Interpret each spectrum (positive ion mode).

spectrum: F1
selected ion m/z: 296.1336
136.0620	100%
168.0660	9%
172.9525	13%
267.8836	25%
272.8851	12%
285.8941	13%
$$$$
Low-mass fragments fit 168.0660 C8H10NO3+, 136.0620 C5H6N5+. Often a marker: 136.0620 (protonated adenine); isomers are possible. RT = 254 s

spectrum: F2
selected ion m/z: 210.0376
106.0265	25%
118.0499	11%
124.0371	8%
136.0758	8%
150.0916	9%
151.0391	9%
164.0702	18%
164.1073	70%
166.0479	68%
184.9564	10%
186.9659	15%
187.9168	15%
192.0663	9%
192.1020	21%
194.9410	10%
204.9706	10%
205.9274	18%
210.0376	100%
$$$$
Ion C7H9NNaO5+, likely [M+Na]+ of C7H9NO5; structure open. RT = 255 s

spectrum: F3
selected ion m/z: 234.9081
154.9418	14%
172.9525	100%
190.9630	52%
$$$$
Likely inorganic or metal-containing ion. Confidence 0.80. RT = 252 s

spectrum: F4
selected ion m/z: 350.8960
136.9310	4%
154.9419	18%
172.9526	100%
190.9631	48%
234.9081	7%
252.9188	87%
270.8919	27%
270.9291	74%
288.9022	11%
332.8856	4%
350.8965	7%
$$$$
Likely inorganic or metal-containing ion. Confidence 0.80. RT = 251 s

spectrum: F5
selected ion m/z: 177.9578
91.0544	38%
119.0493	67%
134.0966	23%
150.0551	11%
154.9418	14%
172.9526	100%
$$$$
Not annotated. RT = 256 s

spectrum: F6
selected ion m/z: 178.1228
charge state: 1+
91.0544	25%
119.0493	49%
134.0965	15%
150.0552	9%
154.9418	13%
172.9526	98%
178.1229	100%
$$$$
Best ion formula, uncertain: C11H16NO+. RT = 253 s

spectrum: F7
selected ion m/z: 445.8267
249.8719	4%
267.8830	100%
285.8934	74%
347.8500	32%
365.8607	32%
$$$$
Likely inorganic or metal-containing ion. Confidence 0.80. RT = 251 s

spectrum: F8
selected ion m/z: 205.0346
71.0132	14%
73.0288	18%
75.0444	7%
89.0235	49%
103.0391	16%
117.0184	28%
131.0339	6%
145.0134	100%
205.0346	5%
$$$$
Best ion formula, uncertain: C7H9O7+. Confidence 0.81. RT = 256 s.
Peak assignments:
  71.0132 C3H3O2+
  73.0288 C3H5O2+
  75.0444 C3H7O2+
  89.0235 C3H5O3+
  103.0391 C4H7O3+
  117.0184 C4H5O4+ (loss of C3H4O3)
  131.0339 C5H7O4+ (loss of C2H2O3)
  145.0134 C5H5O5+ (loss of C2H4O2)
  205.0346 C7H9O7+ (precursor)

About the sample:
Study organism: Solanum lycopersicum
MS platform: Q Exactive
Method: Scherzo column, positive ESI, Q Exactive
Extract: methanol-water (1:1)
Dataset: Tomato Endophyte Positive Mode
